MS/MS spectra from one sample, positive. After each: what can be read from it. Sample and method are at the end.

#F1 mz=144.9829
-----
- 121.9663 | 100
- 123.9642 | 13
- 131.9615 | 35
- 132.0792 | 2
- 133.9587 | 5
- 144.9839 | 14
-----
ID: Best ion formula, uncertain: C5H2N2NaS+. A better scan would help confirm this. Some main peaks are unassigned, so the spectrum may be mixed. Observed at 596 s.

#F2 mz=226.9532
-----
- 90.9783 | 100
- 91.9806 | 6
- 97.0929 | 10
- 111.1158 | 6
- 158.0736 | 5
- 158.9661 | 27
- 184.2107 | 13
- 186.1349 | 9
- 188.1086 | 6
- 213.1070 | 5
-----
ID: Reads as salt cluster ion (C3HO4F3Na3+). Confidence 0.97. Observed at 597 s.

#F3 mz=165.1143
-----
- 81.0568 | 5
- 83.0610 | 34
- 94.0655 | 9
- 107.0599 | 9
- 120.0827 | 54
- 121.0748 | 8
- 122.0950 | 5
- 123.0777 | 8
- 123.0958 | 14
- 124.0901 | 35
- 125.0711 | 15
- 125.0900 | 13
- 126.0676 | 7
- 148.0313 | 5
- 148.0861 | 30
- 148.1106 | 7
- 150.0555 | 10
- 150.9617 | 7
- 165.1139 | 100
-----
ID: Best ion formula, uncertain: C8H13N4+. A better scan would help confirm this. Observed at 599 s.

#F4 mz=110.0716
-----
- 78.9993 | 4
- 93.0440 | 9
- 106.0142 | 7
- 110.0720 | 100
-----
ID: Ion C5H8N3+, likely [M+H]+ of C5H7N3; structure open. Observed at 600 s.

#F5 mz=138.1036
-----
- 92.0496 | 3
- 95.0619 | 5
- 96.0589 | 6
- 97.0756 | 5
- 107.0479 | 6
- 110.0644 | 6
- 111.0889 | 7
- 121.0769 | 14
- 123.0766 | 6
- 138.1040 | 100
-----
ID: Neutral losses: NH3 to 121.0769. By mass alone: 97.0756 C5H9N2+, 92.0496 C6H6N+. No confident formula. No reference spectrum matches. Observed at 600 s.

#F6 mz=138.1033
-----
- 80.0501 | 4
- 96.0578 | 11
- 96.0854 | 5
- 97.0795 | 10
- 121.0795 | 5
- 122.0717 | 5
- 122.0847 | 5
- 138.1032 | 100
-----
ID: Ion formula C7H12N3+; adduct and structure open. A better scan would help confirm this. Observed at 601 s.

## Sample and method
Source given for the study: Homo sapiens
Acquired on: maXis
Run details: setting: aerobic; method: C18 reverse phase, positive ESI, maXis Impact HD; material: culture supernatant; strain: Streptococcus salivarius SK126; medium: tryptic soy broth; extract: SPE, 100% methanol elution
Data set: HMP cultures full set
Keywords: bacteria, cultures, gut
MassIVE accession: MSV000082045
